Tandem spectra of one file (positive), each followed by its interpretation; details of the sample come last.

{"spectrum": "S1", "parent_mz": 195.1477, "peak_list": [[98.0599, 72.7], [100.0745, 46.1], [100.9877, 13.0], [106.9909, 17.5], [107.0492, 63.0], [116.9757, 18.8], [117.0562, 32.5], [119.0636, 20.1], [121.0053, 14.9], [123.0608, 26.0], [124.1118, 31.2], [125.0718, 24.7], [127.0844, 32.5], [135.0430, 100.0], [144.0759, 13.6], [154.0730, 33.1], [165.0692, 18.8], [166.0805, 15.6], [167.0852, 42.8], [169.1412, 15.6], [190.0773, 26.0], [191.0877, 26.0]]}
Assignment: Losses from the precursor: C5H8 to 127.0844. Low-mass fragments fit 125.0718 C6H9N2O+. It comes off at 626 s.

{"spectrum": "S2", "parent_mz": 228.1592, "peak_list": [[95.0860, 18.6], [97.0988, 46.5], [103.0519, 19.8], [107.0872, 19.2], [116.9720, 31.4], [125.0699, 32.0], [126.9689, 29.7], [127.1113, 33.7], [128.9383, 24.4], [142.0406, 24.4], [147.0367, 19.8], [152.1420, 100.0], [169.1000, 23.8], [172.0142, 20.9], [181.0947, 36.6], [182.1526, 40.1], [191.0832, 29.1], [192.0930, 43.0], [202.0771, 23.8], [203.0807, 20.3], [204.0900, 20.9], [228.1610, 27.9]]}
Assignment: Ion formula probably C12H22NO3+. Much of the strong signal is not assigned to this ion. It comes off at 548 s.

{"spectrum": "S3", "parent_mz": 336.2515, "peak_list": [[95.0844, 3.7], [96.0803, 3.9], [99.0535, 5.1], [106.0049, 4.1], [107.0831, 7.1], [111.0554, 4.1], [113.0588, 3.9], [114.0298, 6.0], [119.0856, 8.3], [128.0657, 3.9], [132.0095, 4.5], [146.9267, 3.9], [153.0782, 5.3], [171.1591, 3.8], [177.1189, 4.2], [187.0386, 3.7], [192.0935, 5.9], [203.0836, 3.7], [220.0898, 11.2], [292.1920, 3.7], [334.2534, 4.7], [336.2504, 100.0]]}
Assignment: Ion formula probably C20H34NO3+. It comes off at 553 s.

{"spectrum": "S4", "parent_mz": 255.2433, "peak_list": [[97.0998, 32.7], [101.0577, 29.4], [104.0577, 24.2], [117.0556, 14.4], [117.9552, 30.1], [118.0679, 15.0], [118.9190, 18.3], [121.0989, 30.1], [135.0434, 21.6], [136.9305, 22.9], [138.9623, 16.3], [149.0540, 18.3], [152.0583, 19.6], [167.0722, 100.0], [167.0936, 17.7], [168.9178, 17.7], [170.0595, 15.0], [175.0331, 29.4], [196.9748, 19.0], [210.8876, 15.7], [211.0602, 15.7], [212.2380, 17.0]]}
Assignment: Losses from the precursor: HNCO to 212.2380. Low-mass fragments fit 97.0998 C7H13+. It comes off at 641 s.

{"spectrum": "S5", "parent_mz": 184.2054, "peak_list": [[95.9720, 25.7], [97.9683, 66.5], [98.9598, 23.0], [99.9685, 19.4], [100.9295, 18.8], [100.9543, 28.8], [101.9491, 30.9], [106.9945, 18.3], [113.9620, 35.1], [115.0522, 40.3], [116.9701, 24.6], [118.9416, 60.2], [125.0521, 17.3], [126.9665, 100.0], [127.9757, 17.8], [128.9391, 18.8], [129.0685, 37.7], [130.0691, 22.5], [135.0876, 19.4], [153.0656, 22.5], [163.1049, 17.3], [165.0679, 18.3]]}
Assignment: No confident match or formula. It comes off at 568 s.

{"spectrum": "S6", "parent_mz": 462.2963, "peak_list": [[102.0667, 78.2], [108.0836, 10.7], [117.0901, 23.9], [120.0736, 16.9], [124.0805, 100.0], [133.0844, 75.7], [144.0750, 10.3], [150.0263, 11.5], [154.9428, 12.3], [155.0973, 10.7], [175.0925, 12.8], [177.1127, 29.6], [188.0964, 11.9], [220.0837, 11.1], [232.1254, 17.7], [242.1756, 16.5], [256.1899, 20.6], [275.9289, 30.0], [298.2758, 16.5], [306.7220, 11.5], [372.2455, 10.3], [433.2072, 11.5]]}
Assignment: Composition C23H45NO6P+; not identified further. Another ion of the same compound would help confirm this. Estimated probability 0.92. It comes off at 656 s.
Annotated peaks: 117.0901 = C6H13O2+; 242.1756 = C13H24NO3+; 256.1899 = C14H26NO3+

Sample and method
Organism: Photorhabdus or Xenorhabdus
Instrument: impact
Preparation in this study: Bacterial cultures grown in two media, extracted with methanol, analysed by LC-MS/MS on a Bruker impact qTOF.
Extract: methanol
Method: Bruker impact qTOF LC-MS/MS
Material: bacterial culture extract
Project: PhotoXeno Thai screen
MassIVE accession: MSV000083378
